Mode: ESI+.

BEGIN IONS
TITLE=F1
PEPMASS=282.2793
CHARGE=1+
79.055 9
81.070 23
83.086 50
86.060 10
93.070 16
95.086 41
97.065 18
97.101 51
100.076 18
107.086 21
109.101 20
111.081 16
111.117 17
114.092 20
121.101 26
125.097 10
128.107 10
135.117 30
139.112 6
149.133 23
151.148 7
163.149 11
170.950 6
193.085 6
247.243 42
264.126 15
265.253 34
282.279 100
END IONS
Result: A weak lead: FA 18:1 amide, C18H35NO, [M+H]+. Retention 0.1 min.
Peak assignments: 282.279 C18H36NO+ (precursor); 265.253 C18H33O+ loss of NH3; 247.243 C18H31+ loss of H2O + NH3; 151.148 C11H19+; 149.133 C11H17+; 139.112 C9H15O+; 135.117 C10H15+; 128.107 C7H14NO+; 125.097 C8H13O+; 121.101 C9H13+; 114.092 C6H12NO+; 111.117 C8H15+; 111.081 C7H11O+; 109.101 C8H13+; 107.086 C8H11+; 100.076 C5H10NO+; 97.101 C7H13+; 97.065 C6H9O+; 95.086 C7H11+; 93.070 C7H9+; 86.060 C4H8NO+; 83.086 C6H11+; 81.070 C6H9+; 79.055 C6H7+

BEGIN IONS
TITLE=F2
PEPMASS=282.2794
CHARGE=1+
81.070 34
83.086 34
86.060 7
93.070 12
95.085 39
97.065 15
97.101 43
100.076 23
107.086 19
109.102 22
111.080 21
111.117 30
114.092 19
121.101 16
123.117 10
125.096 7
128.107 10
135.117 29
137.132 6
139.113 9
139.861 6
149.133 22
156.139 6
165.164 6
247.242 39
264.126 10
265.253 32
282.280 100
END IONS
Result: A weak lead: FA 18:1 amide, C18H35NO, [M+H]+. Retention 0.3 min.
Peak assignments: 282.280 C18H36NO+ (precursor); 265.253 C18H33O+ loss of NH3; 247.242 C18H31+ loss of H2O + NH3; 165.164 C12H21+; 156.139 C9H18NO+; 149.133 C11H17+; 139.113 C9H15O+; 137.132 C10H17+; 135.117 C10H15+; 128.107 C7H14NO+; 125.096 C8H13O+; 123.117 C9H15+; 121.101 C9H13+; 114.092 C6H12NO+; 111.117 C8H15+; 111.080 C7H11O+; 109.102 C8H13+; 107.086 C8H11+; 100.076 C5H10NO+; 97.101 C7H13+; 97.065 C6H9O+; 95.085 C7H11+; 93.070 C7H9+; 86.060 C4H8NO+; 83.086 C6H11+; 81.070 C6H9+

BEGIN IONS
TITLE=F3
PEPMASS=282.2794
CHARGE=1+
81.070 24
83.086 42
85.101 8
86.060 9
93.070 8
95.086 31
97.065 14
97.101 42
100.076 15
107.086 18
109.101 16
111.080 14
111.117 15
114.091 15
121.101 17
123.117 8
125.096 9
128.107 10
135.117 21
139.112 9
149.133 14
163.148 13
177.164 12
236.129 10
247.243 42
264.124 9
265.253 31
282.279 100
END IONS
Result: A weak lead: FA 18:1 amide, C18H35NO, [M+H]+. Retention 0.4 min.
Peak assignments: 282.279 C18H36NO+ (precursor); 265.253 C18H33O+ loss of NH3; 247.243 C18H31+ loss of H2O + NH3; 149.133 C11H17+; 139.112 C9H15O+; 135.117 C10H15+; 128.107 C7H14NO+; 125.096 C8H13O+; 123.117 C9H15+; 121.101 C9H13+; 114.091 C6H12NO+; 111.117 C8H15+; 111.080 C7H11O+; 109.101 C8H13+; 107.086 C8H11+; 100.076 C5H10NO+; 97.101 C7H13+; 97.065 C6H9O+; 95.086 C7H11+; 93.070 C7H9+; 86.060 C4H8NO+; 85.101 C6H13+; 83.086 C6H11+; 81.070 C6H9+

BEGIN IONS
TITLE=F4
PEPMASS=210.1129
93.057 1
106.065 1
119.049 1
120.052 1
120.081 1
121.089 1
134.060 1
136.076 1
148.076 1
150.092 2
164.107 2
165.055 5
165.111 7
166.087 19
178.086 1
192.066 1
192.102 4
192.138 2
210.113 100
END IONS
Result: C11H16NO3+; most likely C11H15NO3 as [M+H]+. No structure assigned. Retention 0.7 min.
Peak assignments: 210.113 C11H16NO3+ (precursor); 192.102 C11H14NO2+ loss of H2O; 166.087 C9H12NO2+ loss of C2H4O; 165.055 C9H9O3+ loss of C2H7N; 164.107 C10H14NO+ loss of CH2O2; 150.092 C9H12NO+ loss of C2H4O2; 148.076 C9H10NO+ loss of C2H6O2; 106.065 C7H8N+

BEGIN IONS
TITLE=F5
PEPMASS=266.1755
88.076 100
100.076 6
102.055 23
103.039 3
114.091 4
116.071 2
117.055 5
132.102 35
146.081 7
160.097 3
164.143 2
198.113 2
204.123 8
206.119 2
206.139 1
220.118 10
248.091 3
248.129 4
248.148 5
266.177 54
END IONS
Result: Ion formula probably C15H24NO3+. Retention 0.7 min.
Peak assignments: 266.177 C15H24NO3+ (precursor); 146.081 C6H12NO3+; 132.102 C6H14NO2+; 117.055 C5H9O3+; 102.055 C4H8NO2+; 100.076 C5H10NO+; 88.076 C4H10NO+

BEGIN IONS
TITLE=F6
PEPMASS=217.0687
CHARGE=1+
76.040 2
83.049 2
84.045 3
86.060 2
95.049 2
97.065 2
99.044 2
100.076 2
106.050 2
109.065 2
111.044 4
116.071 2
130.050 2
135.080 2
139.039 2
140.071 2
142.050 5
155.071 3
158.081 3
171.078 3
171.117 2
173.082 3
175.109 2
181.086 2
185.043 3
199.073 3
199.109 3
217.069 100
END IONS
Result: Ion formula probably C7H14NaO6+. This scan alone may not settle the call. Retention 0.8 min.

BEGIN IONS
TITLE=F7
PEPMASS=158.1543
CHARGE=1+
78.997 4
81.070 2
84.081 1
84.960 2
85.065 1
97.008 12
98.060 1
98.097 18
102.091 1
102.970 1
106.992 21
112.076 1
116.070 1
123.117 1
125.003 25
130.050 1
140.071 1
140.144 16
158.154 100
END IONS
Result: C9H20NO+; most likely C9H19NO as [M+H]+. No structure assigned. Retention 0.8 min.

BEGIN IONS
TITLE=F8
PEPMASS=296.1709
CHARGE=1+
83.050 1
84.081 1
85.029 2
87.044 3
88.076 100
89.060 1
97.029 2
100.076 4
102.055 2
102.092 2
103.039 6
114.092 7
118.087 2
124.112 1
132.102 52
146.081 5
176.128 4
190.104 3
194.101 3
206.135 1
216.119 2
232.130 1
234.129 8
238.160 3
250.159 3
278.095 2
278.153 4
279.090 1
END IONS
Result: Candidate ion formulas, none certain: C12H26NO7+, score 0.71. Fragments with one fitting formula: 146.081 C6H12NO3+, 132.102 C6H14NO2+, 114.092 C6H12NO+, 103.039 C4H7O3+, 88.076 C4H10NO+. Retention 0.8 min.

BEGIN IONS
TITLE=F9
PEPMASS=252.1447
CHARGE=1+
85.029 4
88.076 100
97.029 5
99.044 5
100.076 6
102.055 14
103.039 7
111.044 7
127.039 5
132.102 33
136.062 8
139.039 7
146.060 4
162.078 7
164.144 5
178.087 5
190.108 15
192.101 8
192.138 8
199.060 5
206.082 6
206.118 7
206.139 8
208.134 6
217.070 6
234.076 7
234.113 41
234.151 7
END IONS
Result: Ion formula probably C10H22NO6+. Retention 0.9 min.
Peak assignments: 206.139 C9H20NO4+ loss of CH2O2; 190.108 C8H16NO4+ loss of C2H6O2; 139.039 C7H7O3+; 132.102 C6H14NO2+; 127.039 C6H7O3+; 111.044 C6H7O2+; 103.039 C4H7O3+; 102.055 C4H8NO2+; 100.076 C5H10NO+; 99.044 C5H7O2+; 97.029 C5H5O2+; 88.076 C4H10NO+; 85.029 C4H5O2+

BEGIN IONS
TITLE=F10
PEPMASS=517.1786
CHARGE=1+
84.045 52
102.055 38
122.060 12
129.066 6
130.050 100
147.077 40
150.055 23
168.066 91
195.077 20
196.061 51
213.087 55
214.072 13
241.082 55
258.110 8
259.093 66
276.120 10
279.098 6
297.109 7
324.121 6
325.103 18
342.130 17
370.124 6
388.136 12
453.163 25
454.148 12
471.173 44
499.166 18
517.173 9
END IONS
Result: Ion formula probably C20H29N4O12+. Likely class: Carboxylic acids and derivatives. Retention 0.9 min.
Peak assignments: 517.173 C20H29N4O12+ (precursor); 499.166 C20H27N4O11+ loss of H2O; 471.173 C19H27N4O10+ loss of CH2O2; 454.148 C19H24N3O10+ loss of CH5NO2; 453.163 C19H25N4O9+ loss of CH2O2 + H2O; 388.136 C15H22N3O9+; 370.124 C15H20N3O8+; 342.130 C14H20N3O7+; 325.103 C14H17N2O7+; 297.109 C13H17N2O6+; 279.098 C13H15N2O5+; 276.120 C10H18N3O6+; 259.093 C10H15N2O6+; 241.082 C10H13N2O5+; 214.072 C9H12NO5+; 213.087 C9H13N2O4+; 196.061 C9H10NO4+; 195.077 C9H11N2O3+; 168.066 C8H10NO3+; 150.055 C8H8NO2+; 147.077 C5H11N2O3+; 130.050 C5H8NO3+; 129.066 C5H9N2O2+; 122.060 C7H8NO+; 102.055 C4H8NO2+; 84.045 C4H6NO+

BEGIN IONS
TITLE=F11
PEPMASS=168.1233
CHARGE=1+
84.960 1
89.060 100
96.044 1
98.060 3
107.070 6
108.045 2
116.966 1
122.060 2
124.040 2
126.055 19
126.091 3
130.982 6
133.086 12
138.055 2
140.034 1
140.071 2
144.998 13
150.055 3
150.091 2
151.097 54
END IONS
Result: Likely Triethylene glycol, OCCOCCOCCO (C6H14O4, [M+NH4]+). Likely class: Organooxygen compounds. This scan alone may not settle the call. Retention 0.9 min.
Ranked candidates for C6H14O4 [M+NH4]+: Triethylene glycol, OCCOCCOCCO (77%); other (23%)
Peak assignments: 151.097 C6H15O4+ loss of NH3; 133.086 C6H13O3+ loss of H2O + NH3; 107.070 C4H11O3+ from *OCCOCCO; 89.060 C4H9O2+ from *CCOCCO

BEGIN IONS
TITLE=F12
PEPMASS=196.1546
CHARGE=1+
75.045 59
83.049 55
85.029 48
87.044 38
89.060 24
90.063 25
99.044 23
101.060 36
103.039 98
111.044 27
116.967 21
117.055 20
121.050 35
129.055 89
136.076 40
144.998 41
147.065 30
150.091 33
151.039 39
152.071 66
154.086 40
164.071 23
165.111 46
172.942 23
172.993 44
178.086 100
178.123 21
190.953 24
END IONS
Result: Ion formula probably C8H22NO4+. This scan alone may not settle the call. Retention 0.9 min.

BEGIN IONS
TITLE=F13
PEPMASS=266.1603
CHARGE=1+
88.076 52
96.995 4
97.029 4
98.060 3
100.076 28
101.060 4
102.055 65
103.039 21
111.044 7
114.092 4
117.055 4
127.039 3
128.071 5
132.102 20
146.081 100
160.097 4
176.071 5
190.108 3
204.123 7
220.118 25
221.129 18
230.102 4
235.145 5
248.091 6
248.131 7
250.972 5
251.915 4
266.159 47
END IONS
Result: C11H24NO6+; most likely C11H23NO6 as [M+H]+. No structure assigned. Likely class: Carboxylic acids and derivatives. Retention 0.9 min.
Peak assignments: 266.159 C11H24NO6+ (precursor); 220.118 C9H18NO5+ loss of C2H6O; 204.123 C9H18NO4+ loss of C2H6O2; 160.097 C7H14NO3+; 146.081 C6H12NO3+; 132.102 C6H14NO2+; 128.071 C6H10NO2+; 111.044 C6H7O2+; 103.039 C4H7O3+; 102.055 C4H8NO2+; 101.060 C5H9O2+; 100.076 C5H10NO+; 97.029 C5H5O2+; 88.076 C4H10NO+

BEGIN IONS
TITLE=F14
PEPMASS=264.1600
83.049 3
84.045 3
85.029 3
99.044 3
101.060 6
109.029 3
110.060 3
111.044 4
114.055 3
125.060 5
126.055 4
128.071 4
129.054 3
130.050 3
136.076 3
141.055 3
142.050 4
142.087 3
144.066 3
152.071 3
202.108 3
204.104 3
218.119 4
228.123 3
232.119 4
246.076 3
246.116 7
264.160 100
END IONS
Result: Ion formula probably C15H22NO3+. Retention 0.9 min.
Peak assignments: 264.160 C15H22NO3+ (precursor); 218.119 C13H16NO2+ loss of C2H6O; 152.071 C8H10NO2+; 144.066 C6H10NO3+; 142.087 C7H12NO2+; 142.050 C6H8NO3+; 141.055 C7H9O3+; 136.076 C8H10NO+; 130.050 C5H8NO3+; 129.054 C6H9O3+; 128.071 C6H10NO2+; 126.055 C6H8NO2+; 125.060 C7H9O2+; 114.055 C5H8NO2+; 111.044 C6H7O2+; 110.060 C6H8NO+; 109.029 C6H5O2+; 101.060 C5H9O2+; 99.044 C5H7O2+; 85.029 C4H5O2+; 84.045 C4H6NO+; 83.049 C5H7O+

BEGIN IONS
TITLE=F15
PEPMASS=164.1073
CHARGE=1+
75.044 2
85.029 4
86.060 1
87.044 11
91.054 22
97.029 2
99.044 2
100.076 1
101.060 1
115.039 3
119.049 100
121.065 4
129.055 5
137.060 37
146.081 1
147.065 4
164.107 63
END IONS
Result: Ion formula probably C10H14NO+. This ion alone may not settle the call. Retention 0.9 min.
Peak assignments: 164.107 C10H14NO+ (precursor); 121.065 C8H9O+ loss of C2H5N; 119.049 C8H7O+ loss of C2H7N; 91.054 C7H7+ loss of C3H7NO

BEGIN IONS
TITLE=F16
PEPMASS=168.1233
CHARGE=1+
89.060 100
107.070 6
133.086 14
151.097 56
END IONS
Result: Likely Triethylene glycol, OCCOCCOCCO (C6H14O4, [M+NH4]+). Likely class: Organooxygen compounds. Retention 1.0 min.
Ranked candidates for C6H14O4 [M+NH4]+: Triethylene glycol, OCCOCCOCCO (81%); other (19%)
Peak assignments: 151.097 C6H15O4+ loss of NH3; 133.086 C6H13O3+ loss of H2O + NH3; 107.070 C4H11O3+ from *OCCOCCO; 89.060 C4H9O2+ from *CCOCCO

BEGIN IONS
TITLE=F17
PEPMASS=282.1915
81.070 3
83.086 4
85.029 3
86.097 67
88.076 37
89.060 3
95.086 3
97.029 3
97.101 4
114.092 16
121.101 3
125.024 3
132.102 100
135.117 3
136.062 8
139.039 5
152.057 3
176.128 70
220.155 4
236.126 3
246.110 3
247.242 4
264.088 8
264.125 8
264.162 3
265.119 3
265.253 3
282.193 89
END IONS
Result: Candidate ion formulas, none certain: C12H28NO6+, score 0.74. Under C12H28NO6+: assigned ions: 176.128 C8H18NO3+, 139.039 C7H7O3+, 83.086 C6H11+. Retention 1.0 min.

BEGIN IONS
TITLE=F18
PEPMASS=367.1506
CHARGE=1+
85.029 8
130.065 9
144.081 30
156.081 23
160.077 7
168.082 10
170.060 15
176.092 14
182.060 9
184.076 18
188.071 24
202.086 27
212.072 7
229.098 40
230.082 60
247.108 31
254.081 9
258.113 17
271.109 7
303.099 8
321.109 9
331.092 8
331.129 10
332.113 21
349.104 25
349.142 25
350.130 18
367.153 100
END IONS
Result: Candidate ion formulas, none certain: C17H23N2O7+, score 0.86. The first would be C17H22N2O7 as [M+H]+. Under C17H23N2O7+: fragment formulas: 332.113 C17H18NO6+, 331.129 C17H19N2O5+, 321.109 C15H17N2O6+, 271.109 C15H15N2O3+, 258.113 C15H16NO3+, 254.081 C15H12NO3+, 247.108 C13H15N2O3+, 230.082 C13H12NO3+, 229.098 C13H13N2O2+, 202.086 C12H12NO2+, 188.071 C11H10NO2+, 184.076 C12H10NO+, 182.060 C12H8NO+, 176.092 C7H14NO4+, 170.060 C11H8NO+, 168.082 C12H10N+, 160.077 C10H10NO+, 156.081 C11H10N+, 144.081 C10H10N+, 130.065 C9H8N+, 85.029 C4H5O2+. Mass differences fit H2O + NH3 to 332.113, 2 H2O to 331.129, C2H6O to 321.109. Retention 1.0 min.

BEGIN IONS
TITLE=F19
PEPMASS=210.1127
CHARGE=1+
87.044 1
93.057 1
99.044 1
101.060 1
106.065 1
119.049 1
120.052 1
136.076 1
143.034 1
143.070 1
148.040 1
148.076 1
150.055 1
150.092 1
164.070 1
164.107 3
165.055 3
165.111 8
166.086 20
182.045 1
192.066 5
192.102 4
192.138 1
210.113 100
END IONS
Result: C11H16NO3+; most likely C11H15NO3 as [M+H]+. No structure assigned. Retention 1.0 min.
Peak assignments: 210.113 C11H16NO3+ (precursor); 192.102 C11H14NO2+ loss of H2O; 166.086 C9H12NO2+ loss of C2H4O; 165.055 C9H9O3+ loss of C2H7N; 164.107 C10H14NO+ loss of CH2O2; 164.070 C9H10NO2+ loss of C2H6O; 150.092 C9H12NO+ loss of C2H4O2; 148.040 C8H6NO2+ loss of C3H10O; 106.065 C7H8N+; 87.044 C4H7O2+

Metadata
Source given for the study: environmental samples
Instrument: Q Exactive
Study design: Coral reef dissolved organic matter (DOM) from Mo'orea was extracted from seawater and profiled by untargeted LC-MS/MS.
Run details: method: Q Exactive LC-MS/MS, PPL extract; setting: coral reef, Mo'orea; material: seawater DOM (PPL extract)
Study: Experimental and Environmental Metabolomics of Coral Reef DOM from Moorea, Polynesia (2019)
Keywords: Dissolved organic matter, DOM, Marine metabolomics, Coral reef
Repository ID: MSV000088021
